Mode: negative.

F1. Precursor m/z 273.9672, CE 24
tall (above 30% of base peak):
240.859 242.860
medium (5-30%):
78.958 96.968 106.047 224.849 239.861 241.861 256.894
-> Likely inorganic or metal-containing ion. (p = 0.65). Retention time: 57 s.

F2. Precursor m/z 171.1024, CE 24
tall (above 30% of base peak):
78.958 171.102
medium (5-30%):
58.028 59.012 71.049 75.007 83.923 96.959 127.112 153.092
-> Ion formula probably C9H15O3-. This scan alone may not settle the call. The spectrum may be mixed. Retention time: 57 s.

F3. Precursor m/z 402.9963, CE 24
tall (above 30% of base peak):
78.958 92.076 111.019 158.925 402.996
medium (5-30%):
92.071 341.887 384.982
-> Likely Uridine 5'-diphosphate, O=c1ccn(C2OC(COP(=O)(O)OP(=O)(O)O)C(O)C2O)c(=O)[nH]1 (C9H14N2O12P2, [M-H]-). Class: Pyrimidine nucleotides. (p = 0.86). Retention time: 58 s.
Peak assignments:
m/z 78.958 O3P- metaphosphate
m/z 92.071 C3H10NO2-
m/z 111.019 C4H3N2O2- (piece *n1ccc(=O)[nH]c1=O)
m/z 384.982 C9H11N2O11P2- (loss of H2O)
m/z 402.996 C9H13N2O12P2- (precursor)
Chance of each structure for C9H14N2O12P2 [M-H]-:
86% Uridine 5'-diphosphate, O=c1ccn(C2OC(COP(=O)(O)OP(=O)(O)O)C(O)C2O)c(=O)[nH]1
14% not listed

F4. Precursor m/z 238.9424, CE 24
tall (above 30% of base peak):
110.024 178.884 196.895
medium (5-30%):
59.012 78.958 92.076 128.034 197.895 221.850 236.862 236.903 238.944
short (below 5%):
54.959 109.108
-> Likely inorganic or metal-containing ion. (p = 0.80). Retention time: 58 s.

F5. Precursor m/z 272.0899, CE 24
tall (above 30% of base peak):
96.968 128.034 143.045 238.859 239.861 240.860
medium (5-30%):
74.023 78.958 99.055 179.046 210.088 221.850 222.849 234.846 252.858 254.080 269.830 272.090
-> Not annotated. The spectrum may be mixed. Retention time: 58 s.

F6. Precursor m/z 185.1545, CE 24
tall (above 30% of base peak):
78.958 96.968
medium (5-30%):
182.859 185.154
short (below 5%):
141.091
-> Ion formula probably C11H21O2-. This scan alone may not settle the call. Some main peaks are unassigned, so the spectrum may be mixed. The spectrum may be mixed. Retention time: 58 s.

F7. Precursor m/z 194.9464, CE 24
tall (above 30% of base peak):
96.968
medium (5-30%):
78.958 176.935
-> Likely inorganic or metal-containing ion. (p = 0.80). Retention time: 59 s.

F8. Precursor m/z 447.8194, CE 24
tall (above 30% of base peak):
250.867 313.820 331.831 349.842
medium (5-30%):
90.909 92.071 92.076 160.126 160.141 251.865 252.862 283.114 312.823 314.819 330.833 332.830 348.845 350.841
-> Likely inorganic or metal-containing ion. (p = 0.80). Retention time: 59 s.

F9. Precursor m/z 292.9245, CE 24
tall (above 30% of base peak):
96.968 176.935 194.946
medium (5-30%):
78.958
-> Likely inorganic or metal-containing ion. (p = 0.80). Retention time: 59 s.

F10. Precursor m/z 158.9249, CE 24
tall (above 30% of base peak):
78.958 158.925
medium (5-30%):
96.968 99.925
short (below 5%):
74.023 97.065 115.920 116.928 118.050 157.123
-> Possibly a dimer of the ion at 78.958. Precursor loses HPO3 to 78.958. Retention time: 60 s.

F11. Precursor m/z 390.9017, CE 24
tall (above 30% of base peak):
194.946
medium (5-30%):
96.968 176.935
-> Likely inorganic or metal-containing ion. (p = 0.80). Retention time: 60 s.

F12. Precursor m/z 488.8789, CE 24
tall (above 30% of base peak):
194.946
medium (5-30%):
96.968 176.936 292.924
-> Likely inorganic or metal-containing ion. (p = 0.80). Retention time: 60 s.

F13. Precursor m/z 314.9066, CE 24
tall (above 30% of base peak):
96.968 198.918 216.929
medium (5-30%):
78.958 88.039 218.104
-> Likely inorganic or metal-containing ion. (p = 0.80). Retention time: 60 s.

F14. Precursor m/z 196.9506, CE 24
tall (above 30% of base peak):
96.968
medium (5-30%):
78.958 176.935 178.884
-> Likely inorganic or metal-containing ion. (p = 0.80) The spectrum may be mixed. Retention time: 60 s.

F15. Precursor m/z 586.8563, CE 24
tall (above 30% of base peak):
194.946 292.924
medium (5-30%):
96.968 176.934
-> Likely inorganic or metal-containing ion. (p = 0.80). Retention time: 61 s.

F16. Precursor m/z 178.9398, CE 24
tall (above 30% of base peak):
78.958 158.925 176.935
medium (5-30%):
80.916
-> Likely inorganic or metal-containing ion. (p = 0.80) The spectrum may be mixed. Retention time: 61 s.

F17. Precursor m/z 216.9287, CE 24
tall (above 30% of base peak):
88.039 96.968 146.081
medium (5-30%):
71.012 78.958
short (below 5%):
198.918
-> Likely inorganic or metal-containing ion. This scan alone may not settle the call. (p = 0.76). Retention time: 61 s.

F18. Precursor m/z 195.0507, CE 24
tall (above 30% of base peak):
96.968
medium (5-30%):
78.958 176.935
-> Ion formula probably C6H11O7-. Some main peaks are unassigned, so the spectrum may be mixed. The spectrum may be mixed. Retention time: 61 s.

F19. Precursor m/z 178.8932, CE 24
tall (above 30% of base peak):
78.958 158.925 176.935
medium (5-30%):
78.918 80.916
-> Likely inorganic or metal-containing ion. (p = 0.80) The spectrum may be mixed. Retention time: 61 s.

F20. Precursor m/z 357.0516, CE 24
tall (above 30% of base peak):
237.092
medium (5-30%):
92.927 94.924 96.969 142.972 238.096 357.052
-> Likely inorganic or metal-containing ion. (p = 0.80). Retention time: 62 s.

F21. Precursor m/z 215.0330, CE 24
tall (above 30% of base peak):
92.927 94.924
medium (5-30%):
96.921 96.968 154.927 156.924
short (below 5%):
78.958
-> Likely inorganic or metal-containing ion. (p = 0.80). Retention time: 62 s.

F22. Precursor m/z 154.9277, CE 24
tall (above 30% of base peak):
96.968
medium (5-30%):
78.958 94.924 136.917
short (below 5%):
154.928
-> Likely inorganic or metal-containing ion. (p = 0.80). Retention time: 62 s.

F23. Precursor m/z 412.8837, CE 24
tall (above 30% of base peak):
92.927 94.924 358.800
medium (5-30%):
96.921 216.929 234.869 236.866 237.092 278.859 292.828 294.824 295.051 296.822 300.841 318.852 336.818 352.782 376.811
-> Likely inorganic or metal-containing ion. (p = 0.80). Retention time: 62 s.

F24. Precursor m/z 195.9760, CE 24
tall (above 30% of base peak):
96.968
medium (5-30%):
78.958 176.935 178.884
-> Likely inorganic or metal-containing ion. (p = 0.80). Retention time: 62 s.

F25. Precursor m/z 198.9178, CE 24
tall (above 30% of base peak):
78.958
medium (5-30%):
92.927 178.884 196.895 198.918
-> Likely inorganic or metal-containing ion. (p = 0.80). Retention time: 62 s.

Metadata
Species: Homo sapiens
MS platform: Thermo Q Exactive Orbitrap
Strain: K562
Material: cultured cells
Genotype: IFITM3 overexpression
Sample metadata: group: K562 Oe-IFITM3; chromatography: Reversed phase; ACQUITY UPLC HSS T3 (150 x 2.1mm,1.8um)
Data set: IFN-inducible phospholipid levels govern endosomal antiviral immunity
